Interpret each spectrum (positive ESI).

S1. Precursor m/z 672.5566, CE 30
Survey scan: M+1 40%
88.112 = 17
89.060 = 32
95.085 = 18 (C7H11+)
97.100 = 17 (C7H13+)
105.070 = 17 (C8H9+)
115.893 = 16
133.086 = 28
135.117 = 17 (C10H15+)
147.118 = 15
190.067 = 20
201.164 = 27 (C15H21+)
353.304 = 100 (C22H41O3+)
524.750 = 17
528.828 = 18
561.853 = 16
Interpretation: Ion formula probably C42H74NO5+. Eluted at 922 s.

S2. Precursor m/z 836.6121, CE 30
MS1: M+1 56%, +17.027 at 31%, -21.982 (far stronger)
95.086 = 7 (C7H11+)
146.982 = 100 (C2H5NaO4P+)
184.073 = 16
245.041 = 6
631.569 = 36 (C44H73NO+•)
653.550 = 74 (C43H73O4+ (C3H15NNaO4P lost))
654.558 = 13
777.540 = 35 (C43H79NaO8P+ (C3H9N lost))
836.616 = 26 (C46H88NNaO8P+ (precursor))
Interpretation: Probably PC 38:2, C46H88NO8P, as [M+Na]+. This ion alone may not settle the call. Eluted at 922 s.

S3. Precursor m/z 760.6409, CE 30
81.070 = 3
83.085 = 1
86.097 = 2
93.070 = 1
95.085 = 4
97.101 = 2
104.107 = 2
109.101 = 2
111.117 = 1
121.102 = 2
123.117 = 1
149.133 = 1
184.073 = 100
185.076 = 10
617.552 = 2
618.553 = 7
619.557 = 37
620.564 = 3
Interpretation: Lipid SM 38:1;O2 (C43H87N2O6P, [M+H]+); chains and positions are not fixed. What was isolated is the M+1 isotope of that ion. The spectrum may be mixed. Eluted at 922 s.

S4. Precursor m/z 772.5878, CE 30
86.096 = 3
95.085 = 1
104.107 = 2
125.000 = 1
184.073 = 100 (C5H15NO4P+)
185.076 = 3
236.237 = 5 (C16H30N+)
238.253 = 3
250.253 = 21 (C17H32N+)
268.263 = 1
562.557 = 2
574.557 = 7
576.569 = 2
589.519 = 2
592.560 = 2
Interpretation: C43H83NO8P+; most likely C43H82NO8P as [M+H]+. No structure assigned. A better scan would help confirm this. The spectrum may be mixed. Eluted at 922 s.

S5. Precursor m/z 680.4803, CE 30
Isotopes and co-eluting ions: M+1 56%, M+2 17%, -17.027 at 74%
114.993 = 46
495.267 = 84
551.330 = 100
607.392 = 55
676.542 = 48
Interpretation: Ion formula probably C42H67NO4P+. Eluted at 922 s.

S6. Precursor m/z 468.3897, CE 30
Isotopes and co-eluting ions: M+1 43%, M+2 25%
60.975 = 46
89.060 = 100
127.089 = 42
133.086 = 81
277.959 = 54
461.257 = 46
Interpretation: Ion formula probably C24H54NO7+. A better scan would help confirm this. Much of the strong signal is not assigned to this ion. Eluted at 923 s.

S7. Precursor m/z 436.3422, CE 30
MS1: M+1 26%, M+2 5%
57.070 = 11 (C4H9+)
62.979 = 9
71.085 = 13 (C5H11+)
97.935 = 11
149.023 = 100 (C8H5O3+)
167.035 = 24
174.874 = 11
232.046 = 11
290.257 = 11
Interpretation: C26H46NO4+; most likely C26H42O4 as [M+NH4]+. No structure assigned. A better scan would help confirm this. Eluted at 924 s.

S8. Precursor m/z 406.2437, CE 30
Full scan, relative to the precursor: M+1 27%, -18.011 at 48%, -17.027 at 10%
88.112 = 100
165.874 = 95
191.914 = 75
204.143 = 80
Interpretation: Ion formula probably C19H36NO8+. A better scan would help confirm this. Much of the strong signal is not assigned to this ion. Eluted at 924 s.

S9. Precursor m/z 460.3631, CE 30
59.061 = 77
83.050 = 45
119.086 = 68 (C9H11+)
159.065 = 100 (C7H11O4+)
167.071 = 44
383.314 = 80 (C23H43O4+ (C2H7NO2 lost))
432.181 = 46
Interpretation: Ion formula probably C25H50NO6+. The spectrum may be mixed. Eluted at 924 s.

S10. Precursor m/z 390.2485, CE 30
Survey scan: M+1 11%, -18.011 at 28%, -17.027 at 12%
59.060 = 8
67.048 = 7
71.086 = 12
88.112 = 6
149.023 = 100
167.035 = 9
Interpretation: By mass alone: 88.112 C5H14N+, 71.086 C5H11+, 59.060 C2H7N2+. No confident formula. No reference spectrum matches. Eluted at 924 s.

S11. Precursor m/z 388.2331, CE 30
52.954 = 29
85.995 = 28
88.112 = 100 (C5H14N+)
102.128 = 40 (C6H16N+)
106.977 = 26
Interpretation: Ion formula probably C19H34NO7+. This ion alone may not settle the call. The spectrum may be mixed. Eluted at 924 s.

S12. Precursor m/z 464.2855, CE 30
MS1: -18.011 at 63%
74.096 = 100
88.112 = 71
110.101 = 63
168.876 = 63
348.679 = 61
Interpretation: Ion formula probably C22H42NO9+. This ion alone may not settle the call. Much of the strong signal is not assigned to this ion. Eluted at 924 s.

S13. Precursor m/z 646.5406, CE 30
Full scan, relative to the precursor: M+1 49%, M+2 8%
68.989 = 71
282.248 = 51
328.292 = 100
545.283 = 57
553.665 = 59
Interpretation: The ion is C40H72NO5+. A better scan would help confirm this. Much of the strong signal is not assigned to this ion. Eluted at 924 s.

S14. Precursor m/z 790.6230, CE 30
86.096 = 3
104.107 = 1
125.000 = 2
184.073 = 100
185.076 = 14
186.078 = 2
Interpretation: Probably PC 36:1, C44H86NO8P, as [M+H]+. What was isolated is the M+2 isotope of that ion. The spectrum may be mixed. Eluted at 925 s.

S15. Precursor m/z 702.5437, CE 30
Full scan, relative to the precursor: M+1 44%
89.060 = 44
133.087 = 29
297.246 = 21
311.258 = 33 (C19H35O3+)
325.274 = 100 (C20H37O3+)
505.613 = 13
536.083 = 15
Interpretation: Tentatively the lipid PE 34:0 (C39H78NO8P, [M+H-H2O]+). A better scan would help confirm this. Eluted at 925 s.

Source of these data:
Source: Caenorhabditis elegans
MS platform: Thermo Orbitrap ID-X Tribrid
Genotype: wild type
Material: whole worms (day 1 adults)
Method: positive mode lipidomics, C18
Time: day 1 adult
Medium: NGM plates with OP50, 51 mM NaCl
Sample metadata: sample source: C.Elegans tissue
Study: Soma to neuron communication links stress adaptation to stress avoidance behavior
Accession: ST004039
